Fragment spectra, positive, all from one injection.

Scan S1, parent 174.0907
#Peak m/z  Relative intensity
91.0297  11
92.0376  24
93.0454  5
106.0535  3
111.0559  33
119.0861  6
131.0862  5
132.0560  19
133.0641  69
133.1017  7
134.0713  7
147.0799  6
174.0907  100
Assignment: Fragments with one fitting formula: 134.0713 C7H8N3+, 131.0862 C10H11+, 119.0861 C9H11+. RT = 540 s

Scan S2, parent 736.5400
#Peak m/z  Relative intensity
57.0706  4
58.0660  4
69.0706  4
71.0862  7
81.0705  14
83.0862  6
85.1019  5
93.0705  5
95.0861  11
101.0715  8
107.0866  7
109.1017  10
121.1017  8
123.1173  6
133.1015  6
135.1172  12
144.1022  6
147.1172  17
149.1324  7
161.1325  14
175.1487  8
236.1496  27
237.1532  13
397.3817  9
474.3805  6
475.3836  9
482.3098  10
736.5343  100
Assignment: Fragments with one fitting formula: 161.1325 C12H17+, 149.1324 C11H17+, 147.1172 C11H15+, 144.1022 C7H14NO2+, 135.1172 C10H15+, 133.1015 C10H13+, 123.1173 C9H15+, 109.1017 C8H13+, 101.0715 C4H9N2O+, 95.0861 C7H11+, 93.0705 C7H9+, 85.1019 C6H13+, 83.0862 C6H11+, 81.0705 C6H9+, 71.0862 C5H11+, 69.0706 C5H9+, 58.0660 C3H8N+, 57.0706 C4H9+. RT = 540 s

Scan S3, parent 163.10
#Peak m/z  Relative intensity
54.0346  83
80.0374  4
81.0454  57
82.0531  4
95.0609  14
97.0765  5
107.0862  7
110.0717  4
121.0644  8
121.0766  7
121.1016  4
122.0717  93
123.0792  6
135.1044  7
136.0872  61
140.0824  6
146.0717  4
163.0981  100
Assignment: Fragments with one fitting formula: 136.0872 C7H10N3+, 121.0766 C7H9N2+, 107.0862 C8H11+, 95.0609 C5H7N2+, 81.0454 C4H5N2+, 54.0346 C3H4N+. RT = 540 s

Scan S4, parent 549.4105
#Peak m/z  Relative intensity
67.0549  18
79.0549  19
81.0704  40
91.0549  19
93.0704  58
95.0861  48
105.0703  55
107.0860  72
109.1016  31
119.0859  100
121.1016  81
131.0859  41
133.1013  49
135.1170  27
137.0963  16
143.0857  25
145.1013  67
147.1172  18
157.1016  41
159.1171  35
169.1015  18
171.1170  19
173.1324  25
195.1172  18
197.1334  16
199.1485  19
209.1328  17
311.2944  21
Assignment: Fragments with one fitting formula: 173.1324 C13H17+, 171.1170 C13H15+, 169.1015 C13H13+, 159.1171 C12H15+, 157.1016 C12H13+, 147.1172 C11H15+, 145.1013 C11H13+, 143.0857 C11H11+, 137.0963 C9H13O+, 135.1170 C10H15+, 133.1013 C10H13+, 131.0859 C10H11+, 119.0859 C9H11+, 109.1016 C8H13+, 107.0860 C8H11+, 105.0703 C8H9+, 95.0861 C7H11+, 93.0704 C7H9+, 91.0549 C7H7+, 81.0704 C6H9+, 79.0549 C6H7+, 67.0549 C5H7+. RT = 541 s

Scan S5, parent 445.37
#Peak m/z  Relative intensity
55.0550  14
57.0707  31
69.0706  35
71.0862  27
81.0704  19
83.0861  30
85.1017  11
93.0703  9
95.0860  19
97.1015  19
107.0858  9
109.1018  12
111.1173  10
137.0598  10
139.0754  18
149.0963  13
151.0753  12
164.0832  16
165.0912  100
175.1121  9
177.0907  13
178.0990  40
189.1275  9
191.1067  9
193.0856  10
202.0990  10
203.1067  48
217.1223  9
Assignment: Fragments with one fitting formula: 149.0963 C10H13O+, 111.1173 C8H15+, 109.1018 C8H13+, 107.0858 C8H11+, 97.1015 C7H13+, 95.0860 C7H11+, 93.0703 C7H9+, 85.1017 C6H13+, 83.0861 C6H11+, 81.0704 C6H9+, 71.0862 C5H11+, 69.0706 C5H9+, 57.0707 C4H9+, 55.0550 C4H7+. RT = 542 s

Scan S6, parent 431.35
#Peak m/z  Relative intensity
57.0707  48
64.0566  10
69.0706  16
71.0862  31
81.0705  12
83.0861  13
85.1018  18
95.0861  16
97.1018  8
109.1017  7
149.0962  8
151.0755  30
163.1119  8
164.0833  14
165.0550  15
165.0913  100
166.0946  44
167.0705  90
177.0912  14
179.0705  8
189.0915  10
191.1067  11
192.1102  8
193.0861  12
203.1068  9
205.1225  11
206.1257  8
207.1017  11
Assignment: Fragments with one fitting formula: 163.1119 C11H15O+, 149.0962 C10H13O+, 109.1017 C8H13+, 97.1018 C7H13+, 95.0861 C7H11+, 85.1018 C6H13+, 83.0861 C6H11+, 81.0705 C6H9+, 71.0862 C5H11+, 69.0706 C5H9+, 57.0707 C4H9+. RT = 543 s

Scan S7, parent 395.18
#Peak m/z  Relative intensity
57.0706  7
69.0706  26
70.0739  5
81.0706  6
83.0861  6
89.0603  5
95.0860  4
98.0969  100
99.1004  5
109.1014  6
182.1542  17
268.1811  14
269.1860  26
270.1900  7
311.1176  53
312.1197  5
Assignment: Fragments with one fitting formula: 109.1014 C8H13+, 98.0969 C6H12N+, 89.0603 C4H9O2+, 83.0861 C6H11+, 81.0706 C6H9+, 69.0706 C5H9+, 57.0706 C4H9+. RT = 543 s

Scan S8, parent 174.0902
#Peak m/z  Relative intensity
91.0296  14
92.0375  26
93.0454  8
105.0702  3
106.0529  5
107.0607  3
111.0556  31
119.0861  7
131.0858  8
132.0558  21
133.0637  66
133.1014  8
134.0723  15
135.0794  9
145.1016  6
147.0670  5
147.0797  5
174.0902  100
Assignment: Fragments with one fitting formula: 132.0558 C7H6N3+, 131.0858 C10H11+, 119.0861 C9H11+. RT = 543 s

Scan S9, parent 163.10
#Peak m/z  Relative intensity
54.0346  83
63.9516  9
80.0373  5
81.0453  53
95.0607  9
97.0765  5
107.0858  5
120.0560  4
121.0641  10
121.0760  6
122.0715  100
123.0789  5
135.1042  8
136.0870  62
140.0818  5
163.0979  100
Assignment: Fragments with one fitting formula: 122.0715 C6H8N3+, 95.0607 C5H7N2+, 81.0453 C4H5N2+, 54.0346 C3H4N+. RT = 544 s

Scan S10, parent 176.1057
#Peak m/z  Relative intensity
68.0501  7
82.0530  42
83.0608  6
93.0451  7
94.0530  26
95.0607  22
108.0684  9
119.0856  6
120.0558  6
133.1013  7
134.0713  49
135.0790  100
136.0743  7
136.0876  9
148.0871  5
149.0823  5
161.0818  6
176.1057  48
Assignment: Fragments with one fitting formula: 149.0823 C7H9N4+, 134.0713 C7H8N3+, 133.1013 C10H13+, 120.0558 C6H6N3+, 119.0856 C9H11+, 68.0501 C4H6N+. RT = 545 s

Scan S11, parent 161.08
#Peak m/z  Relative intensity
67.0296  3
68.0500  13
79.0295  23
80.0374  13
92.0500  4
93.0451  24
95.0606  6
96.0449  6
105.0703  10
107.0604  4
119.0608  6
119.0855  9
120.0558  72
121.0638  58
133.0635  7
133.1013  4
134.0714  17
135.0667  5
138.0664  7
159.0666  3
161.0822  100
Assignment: Fragments with one fitting formula: 96.0449 C5H6NO+, 95.0606 C5H7N2+, 93.0451 C5H5N2+, 79.0295 C4H3N2+, 68.0500 C4H6N+. RT = 545 s

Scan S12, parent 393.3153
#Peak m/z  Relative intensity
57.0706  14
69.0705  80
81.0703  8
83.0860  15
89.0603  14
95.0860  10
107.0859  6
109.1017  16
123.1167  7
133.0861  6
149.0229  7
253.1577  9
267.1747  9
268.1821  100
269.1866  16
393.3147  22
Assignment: Fragments with one fitting formula: 133.0861 C6H13O3+, 123.1167 C9H15+, 109.1017 C8H13+, 107.0859 C8H11+, 95.0860 C7H11+, 89.0603 C4H9O2+, 83.0860 C6H11+, 81.0703 C6H9+, 69.0705 C5H9+, 57.0706 C4H9+. RT = 545 s

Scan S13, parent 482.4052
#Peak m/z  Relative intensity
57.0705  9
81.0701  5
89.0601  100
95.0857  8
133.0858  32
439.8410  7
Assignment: Fragments with one fitting formula: 95.0857 C7H11+, 89.0601 C4H9O2+, 81.0701 C6H9+, 57.0705 C4H9+. RT = 546 s

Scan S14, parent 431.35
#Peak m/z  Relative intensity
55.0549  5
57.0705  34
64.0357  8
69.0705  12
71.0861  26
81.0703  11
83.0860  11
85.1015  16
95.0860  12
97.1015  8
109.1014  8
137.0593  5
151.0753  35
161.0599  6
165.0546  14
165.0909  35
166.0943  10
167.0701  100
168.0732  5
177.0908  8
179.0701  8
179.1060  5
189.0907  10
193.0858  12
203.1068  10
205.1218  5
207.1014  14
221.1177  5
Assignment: Fragments with one fitting formula: 109.1014 C8H13+, 97.1015 C7H13+, 95.0860 C7H11+, 85.1015 C6H13+, 83.0860 C6H11+, 81.0703 C6H9+, 71.0861 C5H11+, 69.0705 C5H9+, 57.0705 C4H9+. RT = 546 s

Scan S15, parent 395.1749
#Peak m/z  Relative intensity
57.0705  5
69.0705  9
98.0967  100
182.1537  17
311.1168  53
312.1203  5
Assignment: Fragments with one fitting formula: 98.0967 C6H12N+, 69.0705 C5H9+. RT = 547 s

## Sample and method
Organism: Euphorbiaceae
MS platform: Q-Exactive Plus
Preparation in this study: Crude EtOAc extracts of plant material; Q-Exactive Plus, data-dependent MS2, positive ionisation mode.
Sample: extract: ethyl acetate; method: Q-Exactive Plus, ddMS2, positive mode; setting: New Caledonia; material: plant crude extract
Data set: New Caledonian Euphorbiaceae part1
